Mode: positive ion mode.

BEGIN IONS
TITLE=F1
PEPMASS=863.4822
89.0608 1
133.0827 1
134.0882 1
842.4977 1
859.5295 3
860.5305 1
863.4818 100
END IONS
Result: Best ion formula, uncertain: C37H76NaO20+. This ion alone may not settle the call. It comes off at 180 s.

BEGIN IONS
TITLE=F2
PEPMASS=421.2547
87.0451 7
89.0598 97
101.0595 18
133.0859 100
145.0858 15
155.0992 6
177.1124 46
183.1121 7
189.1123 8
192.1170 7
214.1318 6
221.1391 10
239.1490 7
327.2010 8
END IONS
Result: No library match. Tentative formulas, best first: C19H37N2O8+ 0.48. Small ions: 145.0858 C7H13O3+, 133.0859 C6H13O3+, 89.0598 C4H9O2+. Often a marker: 133.0859 (polyethylene glycol unit), 89.0598 (polyethylene glycol unit); isomers are possible. It comes off at 180 s.

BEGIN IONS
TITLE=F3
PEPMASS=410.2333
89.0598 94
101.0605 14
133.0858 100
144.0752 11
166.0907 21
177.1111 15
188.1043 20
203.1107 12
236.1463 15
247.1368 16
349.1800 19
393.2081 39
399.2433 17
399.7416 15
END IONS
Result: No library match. No formula scored well. Losses from the precursor: NH3 to 393.2081. Small ions: 133.0858 C6H13O3+, 89.0598 C4H9O2+. Often a marker: 133.0858 (polyethylene glycol unit), 89.0598 (polyethylene glycol unit); isomers are possible. It comes off at 179 s.

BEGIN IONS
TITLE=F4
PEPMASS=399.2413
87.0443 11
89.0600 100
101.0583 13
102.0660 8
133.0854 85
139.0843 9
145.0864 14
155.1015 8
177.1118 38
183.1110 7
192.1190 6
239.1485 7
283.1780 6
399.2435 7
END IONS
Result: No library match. No formula scored well. Small ions: 145.0864 C7H13O3+, 102.0660 C3H8N3O+, 89.0600 C4H9O2+, 87.0443 C4H7O2+. Often a marker: 89.0600 (polyethylene glycol unit); isomers are possible. It comes off at 178 s.

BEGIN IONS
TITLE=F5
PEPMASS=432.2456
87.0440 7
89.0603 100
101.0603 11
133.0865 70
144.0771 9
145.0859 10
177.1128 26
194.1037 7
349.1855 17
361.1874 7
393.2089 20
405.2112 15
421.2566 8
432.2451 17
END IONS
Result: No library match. No formula scored well. Small ions: 145.0859 C7H13O3+, 133.0865 C6H13O3+, 101.0603 C5H9O2+, 89.0603 C4H9O2+, 87.0440 C4H7O2+. Often a marker: 133.0865 (polyethylene glycol unit), 89.0603 (polyethylene glycol unit); isomers are possible. It comes off at 180 s.

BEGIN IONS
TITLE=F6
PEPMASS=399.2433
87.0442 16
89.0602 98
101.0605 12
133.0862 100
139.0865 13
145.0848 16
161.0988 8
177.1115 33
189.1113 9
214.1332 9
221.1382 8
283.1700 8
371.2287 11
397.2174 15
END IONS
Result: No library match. No formula scored well. Small ions: 139.0865 C7H11N2O+, 133.0862 C6H13O3+, 89.0602 C4H9O2+, 87.0442 C4H7O2+. Often a marker: 133.0862 (polyethylene glycol unit), 89.0602 (polyethylene glycol unit); isomers are possible. It comes off at 179 s.

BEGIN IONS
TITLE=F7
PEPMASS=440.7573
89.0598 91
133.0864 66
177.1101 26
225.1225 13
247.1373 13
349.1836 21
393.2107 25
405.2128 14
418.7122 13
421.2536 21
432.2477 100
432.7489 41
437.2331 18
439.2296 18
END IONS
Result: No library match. No formula scored well. Small ions: 133.0864 C6H13O3+, 89.0598 C4H9O2+. Often a marker: 133.0864 (polyethylene glycol unit), 89.0598 (polyethylene glycol unit); isomers are possible. It comes off at 182 s.

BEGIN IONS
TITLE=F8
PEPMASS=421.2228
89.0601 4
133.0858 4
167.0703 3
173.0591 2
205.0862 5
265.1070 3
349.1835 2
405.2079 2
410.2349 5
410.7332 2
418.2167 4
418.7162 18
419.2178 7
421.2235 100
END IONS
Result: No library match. No formula scored well. Small ions: 133.0858 C6H13O3+, 89.0601 C4H9O2+. Often a marker: 133.0858 (polyethylene glycol unit), 89.0601 (polyethylene glycol unit); isomers are possible. It comes off at 177 s.

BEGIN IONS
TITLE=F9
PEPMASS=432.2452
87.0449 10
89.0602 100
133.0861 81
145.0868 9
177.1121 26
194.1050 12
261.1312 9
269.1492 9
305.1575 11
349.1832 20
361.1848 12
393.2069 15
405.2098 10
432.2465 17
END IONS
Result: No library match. No formula scored well. Small ions: 133.0861 C6H13O3+, 89.0602 C4H9O2+. Often a marker: 133.0861 (polyethylene glycol unit), 89.0602 (polyethylene glycol unit); isomers are possible. It comes off at 179 s.

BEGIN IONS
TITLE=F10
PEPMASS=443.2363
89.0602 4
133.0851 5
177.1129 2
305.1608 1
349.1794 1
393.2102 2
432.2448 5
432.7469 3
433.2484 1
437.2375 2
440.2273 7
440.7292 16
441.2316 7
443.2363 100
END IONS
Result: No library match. No formula scored well. Small ions: 89.0602 C4H9O2+. Often a marker: 89.0602 (polyethylene glycol unit); isomers are possible. It comes off at 181 s.

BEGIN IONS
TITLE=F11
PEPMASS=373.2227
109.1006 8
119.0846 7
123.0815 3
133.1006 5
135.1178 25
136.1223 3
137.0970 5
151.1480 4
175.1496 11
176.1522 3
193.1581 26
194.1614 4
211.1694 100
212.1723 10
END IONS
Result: Main product ions: 211.1694 C13H23O2+, 193.1581 C13H21O+, 135.1178 C10H15+, 109.1006 C8H13+. [M+H]+ of C19H32O7; a weak lead is CC1=C(CCC(C)OC2OC(CO)C(O)C(O)C2O)C(C)(C)CC(=O)C1 or something close to it. Class: Fatty Acyls. It comes off at 179 s.
Structure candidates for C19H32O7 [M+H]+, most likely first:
CC1=C(CCC(C)OC2OC(CO)C(O)C(O)C2O)C(C)(C)CC(=O)C1 0.56
not listed 0.44

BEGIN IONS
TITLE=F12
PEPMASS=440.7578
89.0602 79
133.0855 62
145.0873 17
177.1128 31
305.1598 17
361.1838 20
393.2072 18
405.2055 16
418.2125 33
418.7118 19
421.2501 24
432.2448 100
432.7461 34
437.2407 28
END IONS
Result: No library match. No formula scored well. Small ions: 89.0602 C4H9O2+. Often a marker: 89.0602 (polyethylene glycol unit); isomers are possible. It comes off at 181 s.

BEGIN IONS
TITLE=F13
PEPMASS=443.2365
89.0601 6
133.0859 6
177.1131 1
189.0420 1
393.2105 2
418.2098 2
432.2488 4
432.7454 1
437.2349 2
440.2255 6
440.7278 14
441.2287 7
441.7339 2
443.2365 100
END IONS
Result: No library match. No formula scored well. Small ions: 133.0859 C6H13O3+, 89.0601 C4H9O2+. Often a marker: 133.0859 (polyethylene glycol unit), 89.0601 (polyethylene glycol unit); isomers are possible. It comes off at 181 s.

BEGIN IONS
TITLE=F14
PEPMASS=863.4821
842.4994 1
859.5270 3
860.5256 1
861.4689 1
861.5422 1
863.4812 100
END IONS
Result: Best ion formula, uncertain: C37H76NaO20+. This ion alone may not settle the call. It comes off at 181 s.

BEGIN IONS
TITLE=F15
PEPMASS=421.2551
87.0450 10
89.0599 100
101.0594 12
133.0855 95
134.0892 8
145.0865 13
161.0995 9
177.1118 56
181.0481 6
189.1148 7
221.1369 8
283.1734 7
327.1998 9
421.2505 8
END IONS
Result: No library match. No formula scored well. Small ions: 145.0865 C7H13O3+, 89.0599 C4H9O2+. Often a marker: 89.0599 (polyethylene glycol unit); isomers are possible. It comes off at 181 s.
